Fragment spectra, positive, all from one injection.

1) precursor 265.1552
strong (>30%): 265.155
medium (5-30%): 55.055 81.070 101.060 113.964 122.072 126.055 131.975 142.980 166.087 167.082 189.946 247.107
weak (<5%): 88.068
Composition C14H21N2O3+; not identified further. This scan alone may not settle the call. tR 1.1 min.

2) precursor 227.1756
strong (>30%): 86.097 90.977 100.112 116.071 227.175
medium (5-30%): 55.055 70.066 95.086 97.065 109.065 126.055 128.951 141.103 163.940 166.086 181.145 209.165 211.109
Ion C12H23N2O2+, likely [M+H]+ of C12H22N2O2; structure open. Confidence 0.83. tR 1.3 min.
Peak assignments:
m/z 227.175 C12H23N2O2+ precursor
m/z 209.165 C12H21N2O+ (loss of H2O)
m/z 141.103 C7H13N2O+ (loss of C5H10O)
m/z 126.055 C6H8NO2+
m/z 116.071 C5H10NO2+
m/z 109.065 C7H9O+
m/z 100.112 C6H14N+
m/z 97.065 C6H9O+
m/z 95.086 C7H11+
m/z 86.097 C5H12N+
m/z 70.066 C4H8N+
m/z 55.055 C4H7+
Possible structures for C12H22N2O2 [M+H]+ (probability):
6% 1,8-diazacyclotetradecane-2,7-dione, O=C1CCCCC(=O)NCCCCCCN1
5% Cyclo(L-leucyl-leucyl), CC(C)CC1NC(=O)C(CC(C)C)NC1=O
89% other

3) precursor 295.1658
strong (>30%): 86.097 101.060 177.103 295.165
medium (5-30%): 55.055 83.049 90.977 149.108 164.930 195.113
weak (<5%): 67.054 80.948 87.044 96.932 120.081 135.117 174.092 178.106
Tentatively Ile-Tyr, CCC(C)C(N)C(=O)NC(Cc1ccc(O)cc1)C(=O)O or a related isomer (C15H22N2O4, [M+H]+). This scan alone may not settle the call. Confidence 0.68. tR 1.1 min.
Peak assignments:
m/z 295.165 C15H23N2O4+ precursor
m/z 195.113 C10H15N2O2+
m/z 177.103 C10H13N2O+
m/z 174.092 C11H12NO+
m/z 149.108 C9H13N2+
m/z 135.117 C10H15+
m/z 120.081 C8H10N+
m/z 101.060 C5H9O2+
m/z 87.044 C4H7O2+
m/z 86.097 C5H12N+
m/z 83.049 C5H7O+
m/z 67.054 C5H7+
m/z 55.055 C4H7+
Possible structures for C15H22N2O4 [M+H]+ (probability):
14% H-Leu-Tyr-OH, CC(C)CC(N)C(=O)NC(Cc1ccc(O)cc1)C(=O)O
8% Ile-Tyr, CCC(C)C(N)C(=O)NC(Cc1ccc(O)cc1)C(=O)O
78% other

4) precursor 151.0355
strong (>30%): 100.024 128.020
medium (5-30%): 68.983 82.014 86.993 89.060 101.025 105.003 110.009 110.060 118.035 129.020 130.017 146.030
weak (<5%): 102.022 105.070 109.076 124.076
Likely magnesium adduct ion: MgC5H7N2O2+. Confidence 0.79. tR 1.4 min.

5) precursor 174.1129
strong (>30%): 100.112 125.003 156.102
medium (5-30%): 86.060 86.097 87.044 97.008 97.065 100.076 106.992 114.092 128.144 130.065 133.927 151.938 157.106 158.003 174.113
Ion C8H16NO3+, likely [M+H]+ of C8H15NO3; structure open. Confidence 0.73. tR 1.2 min.
Peak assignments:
m/z 174.113 C8H16NO3+ precursor
m/z 156.102 C8H14NO2+ (loss of H2O)
m/z 114.092 C6H12NO+ (loss of C2H4O2)
m/z 100.112 C6H14N+ (loss of C2H2O3)
m/z 100.076 C5H10NO+ (loss of C3H6O2)
m/z 97.065 C6H9O+ (loss of C2H7NO2)
m/z 87.044 C4H7O2+ (loss of C4H9NO)
m/z 86.097 C5H12N+ (loss of C3H4O3)
m/z 86.060 C4H8NO+ (loss of C4H8O2)

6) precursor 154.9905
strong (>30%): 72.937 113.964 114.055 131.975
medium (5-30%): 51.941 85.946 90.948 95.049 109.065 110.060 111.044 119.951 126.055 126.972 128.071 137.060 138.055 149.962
Likely iron adduct ion: FeC4H7N2O+. Confidence 0.97. tR 1.4 min.

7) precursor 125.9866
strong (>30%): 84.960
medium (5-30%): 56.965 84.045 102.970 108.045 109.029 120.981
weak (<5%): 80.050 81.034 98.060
Likely calcium adduct ion: CaC3H4NO2+. Confidence 0.65. tR 1.5 min.

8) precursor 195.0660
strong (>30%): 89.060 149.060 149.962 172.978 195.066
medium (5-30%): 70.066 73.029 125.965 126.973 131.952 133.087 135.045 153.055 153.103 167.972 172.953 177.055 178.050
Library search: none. No formula scored well. Losses from the precursor: H2O to 177.055, C2H2O to 153.055, CH2O2 to 149.060, C2H4O2 to 135.045. Low-mass fragments fit 153.055 C8H9O3+, 133.087 C6H13O3+, 89.060 C4H9O2+, 73.029 C3H5O2+. Often a marker: 133.087 (polyethylene glycol unit), 89.060 (polyethylene glycol unit); isomers are possible. tR 1.1 min.

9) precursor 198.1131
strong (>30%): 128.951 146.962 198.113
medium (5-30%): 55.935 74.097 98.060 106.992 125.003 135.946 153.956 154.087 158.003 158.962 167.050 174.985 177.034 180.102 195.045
Best ion formula, uncertain: C10H16NO3+. Another ion of the same compound would help confirm this. Some main peaks are unassigned, so the spectrum may be mixed. tR 1.2 min.

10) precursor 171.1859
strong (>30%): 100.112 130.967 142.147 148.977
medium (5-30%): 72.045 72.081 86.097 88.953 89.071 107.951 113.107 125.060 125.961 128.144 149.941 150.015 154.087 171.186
Composition C10H23N2+; not identified further. This scan alone may not settle the call. Some main peaks are unassigned, so the spectrum may be mixed. tR 1.3 min.

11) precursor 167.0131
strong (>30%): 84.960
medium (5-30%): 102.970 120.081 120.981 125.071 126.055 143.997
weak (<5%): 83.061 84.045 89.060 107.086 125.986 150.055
Likely calcium adduct ion: CaC5H7N2O2+. Confidence 0.65. tR 1.4 min.

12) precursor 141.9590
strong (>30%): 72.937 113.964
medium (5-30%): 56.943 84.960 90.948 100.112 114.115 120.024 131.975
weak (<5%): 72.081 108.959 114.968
Likely inorganic or metal-containing ion. Confidence 0.80. tR 1.1 min.

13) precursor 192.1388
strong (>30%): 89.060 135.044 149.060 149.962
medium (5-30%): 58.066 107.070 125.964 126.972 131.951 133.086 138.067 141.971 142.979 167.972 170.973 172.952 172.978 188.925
Composition C12H18NO+; not identified further. This scan alone may not settle the call. Some main peaks are unassigned, so the spectrum may be mixed. tR 1.4 min.

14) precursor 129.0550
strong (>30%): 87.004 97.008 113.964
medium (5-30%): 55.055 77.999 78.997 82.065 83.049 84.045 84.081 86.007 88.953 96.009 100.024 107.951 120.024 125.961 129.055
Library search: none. No formula scored well. Low-mass fragments fit 84.045 C4H6NO+, 83.049 C5H7O+, 55.055 C4H7+. Often a marker: 84.045 (glutamate or glutamine fragment); isomers are possible. tR 1.1 min.

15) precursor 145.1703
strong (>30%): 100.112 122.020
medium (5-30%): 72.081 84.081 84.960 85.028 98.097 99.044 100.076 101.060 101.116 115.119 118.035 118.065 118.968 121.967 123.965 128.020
Ion C8H21N2+, likely [M+H]+ of C8H20N2; structure open. Some main peaks are unassigned, so the spectrum may be mixed. tR 1.3 min.

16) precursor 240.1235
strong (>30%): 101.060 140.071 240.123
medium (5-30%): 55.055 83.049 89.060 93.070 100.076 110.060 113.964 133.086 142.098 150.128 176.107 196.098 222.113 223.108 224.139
Ion C12H18NO4+, likely [M+H]+ of C12H17NO4; structure open. Confidence 0.84. tR 1.2 min.
Peak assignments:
m/z 240.123 C12H18NO4+ precursor
m/z 222.113 C12H16NO3+ (loss of H2O)
m/z 196.098 C10H14NO3+ (loss of C2H4O)
m/z 176.107 C11H14NO+ (loss of CH2O2 + H2O)
m/z 150.128 C10H16N+ (loss of C2H2O4)
m/z 140.071 C7H10NO2+
m/z 133.086 C6H13O3+
m/z 110.060 C6H8NO+
m/z 101.060 C5H9O2+
m/z 100.076 C5H10NO+
m/z 93.070 C7H9+
m/z 89.060 C4H9O2+
m/z 83.049 C5H7O+
m/z 55.055 C4H7+

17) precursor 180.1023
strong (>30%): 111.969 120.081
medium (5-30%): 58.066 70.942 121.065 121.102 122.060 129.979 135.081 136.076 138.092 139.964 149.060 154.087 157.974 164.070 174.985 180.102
Composition C10H14NO2+; not identified further. This scan alone may not settle the call. Some main peaks are unassigned, so the spectrum may be mixed. tR 1.4 min.

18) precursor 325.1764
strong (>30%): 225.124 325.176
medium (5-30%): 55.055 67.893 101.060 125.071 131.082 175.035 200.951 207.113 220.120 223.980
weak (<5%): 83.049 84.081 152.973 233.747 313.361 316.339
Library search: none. Ranked ion formulas (unconfirmed): C16H25N2O5+, score 0.56. If right, neutral C16H24N2O5, [M+H]+. Under C16H25N2O5+: peaks explained: 225.124 C11H17N2O3+, 207.113 C11H15N2O2+, 175.035 C5H7N2O5+, 131.082 C5H11N2O2+, 125.071 C6H9N2O+, 101.060 C5H9O2+, 84.081 C5H10N+, 83.049 C5H7O+, 55.055 C4H7+. tR 1.4 min.

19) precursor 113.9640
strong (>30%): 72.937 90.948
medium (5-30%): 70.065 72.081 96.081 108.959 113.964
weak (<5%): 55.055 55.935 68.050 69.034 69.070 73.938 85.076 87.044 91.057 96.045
Likely iron adduct ion: FeC2H4NO+. Confidence 0.97. tR 1.3 min.

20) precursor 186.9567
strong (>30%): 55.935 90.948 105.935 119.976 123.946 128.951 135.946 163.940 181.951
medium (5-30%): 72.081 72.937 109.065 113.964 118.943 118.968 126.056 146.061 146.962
Likely inorganic or metal-containing ion. Confidence 0.80. tR 1.4 min.

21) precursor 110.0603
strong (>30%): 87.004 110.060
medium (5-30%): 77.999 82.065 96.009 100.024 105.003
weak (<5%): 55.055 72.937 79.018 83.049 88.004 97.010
Composition C6H8NO+; not identified further. This scan alone may not settle the call. Some main peaks are unassigned, so the spectrum may be mixed. tR 1.2 min.

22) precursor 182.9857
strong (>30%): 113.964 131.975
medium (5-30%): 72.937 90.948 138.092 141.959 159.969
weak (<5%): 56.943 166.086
Likely inorganic or metal-containing ion. Confidence 0.80. tR 1.4 min.

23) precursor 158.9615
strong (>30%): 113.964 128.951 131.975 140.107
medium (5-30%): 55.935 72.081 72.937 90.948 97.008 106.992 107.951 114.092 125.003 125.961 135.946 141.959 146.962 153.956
Likely inorganic or metal-containing ion. Confidence 0.80. tR 1.1 min.

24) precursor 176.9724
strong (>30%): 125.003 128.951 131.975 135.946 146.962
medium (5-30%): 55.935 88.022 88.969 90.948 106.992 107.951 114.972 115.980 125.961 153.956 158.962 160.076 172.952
Likely inorganic or metal-containing ion. Confidence 0.80. tR 1.1 min.

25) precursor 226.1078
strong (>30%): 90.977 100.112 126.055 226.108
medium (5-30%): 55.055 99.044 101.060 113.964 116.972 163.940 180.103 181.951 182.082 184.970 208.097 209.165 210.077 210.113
Composition C11H16NO4+; not identified further. tR 1.2 min.

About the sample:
Sample origin: Homo sapiens
Instrument: Q Exactive
Preparation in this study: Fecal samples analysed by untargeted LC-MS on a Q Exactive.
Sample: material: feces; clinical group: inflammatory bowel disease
Dataset: IBD Stool Samples Metabolomics
